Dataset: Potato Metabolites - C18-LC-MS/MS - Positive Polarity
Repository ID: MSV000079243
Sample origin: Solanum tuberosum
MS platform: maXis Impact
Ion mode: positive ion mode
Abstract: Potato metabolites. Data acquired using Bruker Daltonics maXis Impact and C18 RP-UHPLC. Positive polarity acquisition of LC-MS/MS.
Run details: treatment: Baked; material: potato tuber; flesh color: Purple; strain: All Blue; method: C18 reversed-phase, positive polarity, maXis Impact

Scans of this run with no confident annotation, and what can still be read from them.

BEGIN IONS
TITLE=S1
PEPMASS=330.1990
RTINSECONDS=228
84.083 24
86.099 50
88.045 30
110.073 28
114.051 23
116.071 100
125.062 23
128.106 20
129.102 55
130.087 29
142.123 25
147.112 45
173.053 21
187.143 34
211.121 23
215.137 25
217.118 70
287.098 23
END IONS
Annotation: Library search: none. No formula scored well. Small ions: 147.112 C6H15N2O2+, 116.071 C5H10NO2+.

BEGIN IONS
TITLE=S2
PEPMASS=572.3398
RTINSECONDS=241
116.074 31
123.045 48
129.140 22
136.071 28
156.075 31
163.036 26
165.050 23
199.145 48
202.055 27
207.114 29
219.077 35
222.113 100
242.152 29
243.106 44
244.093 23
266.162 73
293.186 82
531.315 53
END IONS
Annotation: Best ion formula, uncertain: C30H46N5O6+. Another ion of the same compound would help confirm this. (p = 0.60).
Fragment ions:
m/z 123.045 C7H7O2+
m/z 129.140 C7H17N2+
m/z 136.071 C3H10N3O3+
m/z 156.075 C6H10N3O2+
m/z 163.036 C4H7N2O5+
m/z 165.050 C4H9N2O5+
m/z 199.145 C10H19N2O2+
m/z 207.114 C11H15N2O2+
m/z 219.077 C11H11N2O3+
m/z 222.113 C12H16NO3+
m/z 244.093 C9H14N3O5+
m/z 293.186 C16H25N2O3+
m/z 531.315 C28H43N4O6+ loss of C2H3N

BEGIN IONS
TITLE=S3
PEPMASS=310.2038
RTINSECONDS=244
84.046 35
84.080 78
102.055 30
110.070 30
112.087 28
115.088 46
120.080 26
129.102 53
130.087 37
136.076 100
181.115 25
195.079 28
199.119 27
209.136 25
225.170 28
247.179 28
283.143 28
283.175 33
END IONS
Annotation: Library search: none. No formula scored well. Small ions: 115.088 C5H11N2O+, 102.055 C4H8NO2+, 84.080 C5H10N+. Commonly read as 84.080 (lysine or pipecolate immonium), though other structures fit.

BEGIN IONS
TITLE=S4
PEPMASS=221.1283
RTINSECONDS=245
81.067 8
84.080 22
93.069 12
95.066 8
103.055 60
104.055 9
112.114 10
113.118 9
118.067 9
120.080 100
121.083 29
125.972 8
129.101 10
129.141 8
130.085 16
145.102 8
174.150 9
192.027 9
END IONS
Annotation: Best ion formula, uncertain: C12H17N2O2+. (p = 0.80).
Possible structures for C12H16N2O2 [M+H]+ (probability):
2-acetamido-N-methyl-3-phenylpropanamide, CNC(=O)C(Cc1ccccc1)NC(C)=O (0.14)
N-(3-hydroxyimino-1-phenylbutan-2-yl)acetamide, CC(=O)NC(Cc1ccccc1)C(C)=NO (0.05)
not listed (0.81)
Fragment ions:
m/z 84.080 C5H10N+ loss of C7H7NO2
m/z 93.069 C7H9+ loss of C5H8N2O2
m/z 103.055 C8H7+ loss of C4H10N2O2
m/z 145.102 C11H13+ loss of CH4N2O2

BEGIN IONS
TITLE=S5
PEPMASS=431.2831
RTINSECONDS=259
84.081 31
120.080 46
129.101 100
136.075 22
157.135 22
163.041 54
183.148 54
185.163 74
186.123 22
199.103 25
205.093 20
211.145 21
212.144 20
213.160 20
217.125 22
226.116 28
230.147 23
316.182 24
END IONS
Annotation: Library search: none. No formula scored well. Small ions: 157.135 C8H17N2O+, 84.081 C5H10N+. Commonly read as 84.081 (lysine or pipecolate immonium), though other structures fit.

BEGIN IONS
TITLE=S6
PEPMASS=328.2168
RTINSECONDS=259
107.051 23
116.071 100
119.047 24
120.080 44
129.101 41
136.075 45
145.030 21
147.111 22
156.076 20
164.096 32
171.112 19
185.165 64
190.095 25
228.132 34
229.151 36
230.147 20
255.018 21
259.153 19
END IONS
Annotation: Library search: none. No formula scored well. Small ions: 116.071 C5H10NO2+.

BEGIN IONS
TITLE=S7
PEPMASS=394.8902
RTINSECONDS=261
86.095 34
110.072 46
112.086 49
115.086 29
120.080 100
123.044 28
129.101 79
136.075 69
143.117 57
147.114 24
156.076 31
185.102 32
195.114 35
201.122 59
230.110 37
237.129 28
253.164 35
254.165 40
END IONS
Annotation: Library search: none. No formula scored well. Small ions: 115.086 C5H11N2O+, 86.095 C5H12N+. Commonly read as 86.095 (leucine or isoleucine immonium), though other structures fit.

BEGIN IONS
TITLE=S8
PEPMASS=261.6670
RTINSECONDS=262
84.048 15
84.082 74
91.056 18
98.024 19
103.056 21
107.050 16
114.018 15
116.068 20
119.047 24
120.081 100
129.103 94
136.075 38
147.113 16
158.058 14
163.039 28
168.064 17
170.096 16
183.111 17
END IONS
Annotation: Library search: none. No formula scored well.

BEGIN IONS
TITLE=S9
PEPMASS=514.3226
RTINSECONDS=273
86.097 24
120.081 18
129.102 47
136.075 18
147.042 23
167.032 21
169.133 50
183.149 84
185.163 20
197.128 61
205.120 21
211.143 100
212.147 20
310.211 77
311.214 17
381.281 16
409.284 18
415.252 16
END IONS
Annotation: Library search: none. No formula scored well. Small ions: 86.097 C5H12N+. Commonly read as 86.097 (leucine or isoleucine immonium), though other structures fit.

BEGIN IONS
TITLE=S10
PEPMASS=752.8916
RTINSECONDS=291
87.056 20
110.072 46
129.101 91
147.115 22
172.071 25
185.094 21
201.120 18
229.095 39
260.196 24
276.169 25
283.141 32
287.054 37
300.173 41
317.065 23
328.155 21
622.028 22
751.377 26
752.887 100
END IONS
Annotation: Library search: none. No formula scored well. Small ions: 87.056 C3H7N2O+.

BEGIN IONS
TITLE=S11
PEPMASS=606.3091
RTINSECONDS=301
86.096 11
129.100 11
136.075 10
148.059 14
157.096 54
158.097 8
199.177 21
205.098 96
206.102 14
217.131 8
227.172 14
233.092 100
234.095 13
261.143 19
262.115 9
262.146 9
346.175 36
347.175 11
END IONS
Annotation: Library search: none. No formula scored well. Small ions: 86.096 C5H12N+.

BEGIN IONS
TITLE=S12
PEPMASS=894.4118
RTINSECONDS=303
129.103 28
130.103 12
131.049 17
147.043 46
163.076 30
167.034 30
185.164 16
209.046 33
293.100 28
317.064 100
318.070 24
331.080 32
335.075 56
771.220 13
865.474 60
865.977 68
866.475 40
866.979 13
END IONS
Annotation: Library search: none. No formula scored well.

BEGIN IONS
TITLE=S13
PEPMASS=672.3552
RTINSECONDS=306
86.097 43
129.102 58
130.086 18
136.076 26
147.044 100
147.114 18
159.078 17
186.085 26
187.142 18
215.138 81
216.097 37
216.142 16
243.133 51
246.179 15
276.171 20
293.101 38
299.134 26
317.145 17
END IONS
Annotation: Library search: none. No formula scored well. Small ions: 86.097 C5H12N+. Commonly read as 86.097 (leucine or isoleucine immonium), though other structures fit.

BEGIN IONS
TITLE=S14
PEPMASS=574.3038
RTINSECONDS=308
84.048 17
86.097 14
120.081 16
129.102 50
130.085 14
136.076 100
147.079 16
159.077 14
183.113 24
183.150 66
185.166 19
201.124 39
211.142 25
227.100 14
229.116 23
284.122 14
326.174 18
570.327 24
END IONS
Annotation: Best ion formula, uncertain: C25H44N5O10+. The call may need more than this one scan. (p = 0.65).
Fragment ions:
m/z 86.097 C5H12N+
m/z 130.085 C6H12NO2+
m/z 136.076 C8H10NO+
m/z 147.079 C10H11O+
m/z 159.077 C6H11N2O3+
m/z 183.113 C9H15N2O2+
m/z 183.150 C10H19N2O+
m/z 185.166 C10H21N2O+
m/z 201.124 C9H17N2O3+
m/z 211.142 C6H19N4O4+

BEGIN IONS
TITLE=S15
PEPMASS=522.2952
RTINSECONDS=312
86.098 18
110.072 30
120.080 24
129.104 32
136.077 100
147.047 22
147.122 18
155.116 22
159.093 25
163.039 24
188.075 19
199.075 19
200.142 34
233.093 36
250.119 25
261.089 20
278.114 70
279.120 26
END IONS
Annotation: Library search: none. No formula scored well. Small ions: 136.077 C8H10NO+, 86.098 C5H12N+. Commonly read as 136.077 (tyrosine immonium), 86.098 (leucine or isoleucine immonium), though other structures fit.

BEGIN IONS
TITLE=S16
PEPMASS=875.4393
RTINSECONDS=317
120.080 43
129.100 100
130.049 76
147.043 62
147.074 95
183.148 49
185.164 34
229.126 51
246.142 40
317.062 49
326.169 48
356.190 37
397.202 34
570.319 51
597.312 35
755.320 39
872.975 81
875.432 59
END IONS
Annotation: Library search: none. No formula scored well.

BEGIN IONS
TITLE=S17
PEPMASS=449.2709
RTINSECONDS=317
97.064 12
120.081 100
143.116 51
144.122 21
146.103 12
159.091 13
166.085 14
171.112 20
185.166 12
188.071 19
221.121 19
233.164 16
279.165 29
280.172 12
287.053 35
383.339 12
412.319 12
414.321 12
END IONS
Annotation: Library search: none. No formula scored well.

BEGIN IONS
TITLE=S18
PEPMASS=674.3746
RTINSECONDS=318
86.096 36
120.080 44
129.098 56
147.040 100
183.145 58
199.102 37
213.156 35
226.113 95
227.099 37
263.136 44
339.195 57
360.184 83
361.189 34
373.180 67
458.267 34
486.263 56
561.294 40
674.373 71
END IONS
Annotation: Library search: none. No formula scored well. Small ions: 86.096 C5H12N+. Commonly read as 86.096 (leucine or isoleucine immonium), though other structures fit.

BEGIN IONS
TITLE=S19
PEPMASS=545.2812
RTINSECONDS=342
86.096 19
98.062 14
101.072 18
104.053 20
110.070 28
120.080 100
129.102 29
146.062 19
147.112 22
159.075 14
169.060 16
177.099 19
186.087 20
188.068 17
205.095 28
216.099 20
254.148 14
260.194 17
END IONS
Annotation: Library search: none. No formula scored well. Small ions: 101.072 C4H9N2O+, 86.096 C5H12N+. Commonly read as 86.096 (leucine or isoleucine immonium), though other structures fit.

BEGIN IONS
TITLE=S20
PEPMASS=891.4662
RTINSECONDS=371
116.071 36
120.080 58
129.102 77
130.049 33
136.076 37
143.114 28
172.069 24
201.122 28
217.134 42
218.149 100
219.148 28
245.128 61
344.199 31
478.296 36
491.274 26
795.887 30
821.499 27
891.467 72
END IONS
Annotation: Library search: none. No formula scored well. Small ions: 116.071 C5H10NO2+.

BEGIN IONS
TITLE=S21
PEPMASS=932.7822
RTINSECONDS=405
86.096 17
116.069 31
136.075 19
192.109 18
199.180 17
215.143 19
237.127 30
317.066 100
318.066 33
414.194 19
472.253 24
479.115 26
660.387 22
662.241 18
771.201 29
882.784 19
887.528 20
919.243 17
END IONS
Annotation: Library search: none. No formula scored well. Small ions: 86.096 C5H12N+. Commonly read as 86.096 (leucine or isoleucine immonium), though other structures fit.

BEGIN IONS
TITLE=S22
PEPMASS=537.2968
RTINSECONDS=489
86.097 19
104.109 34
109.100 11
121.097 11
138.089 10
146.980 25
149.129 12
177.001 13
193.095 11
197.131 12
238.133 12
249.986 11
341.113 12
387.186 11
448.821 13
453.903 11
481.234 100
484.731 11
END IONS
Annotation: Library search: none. No formula scored well. Neutral losses: C4H8 to 481.234. Small ions: 86.097 C5H12N+.

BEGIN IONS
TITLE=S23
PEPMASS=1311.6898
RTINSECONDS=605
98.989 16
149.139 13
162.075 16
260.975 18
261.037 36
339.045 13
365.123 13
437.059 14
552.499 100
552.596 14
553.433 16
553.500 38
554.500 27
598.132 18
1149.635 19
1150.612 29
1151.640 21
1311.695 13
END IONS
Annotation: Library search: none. No formula scored well. Neutral losses: C6H10O5 to 1149.635. Small ions: 149.139 C5H17N4O+.
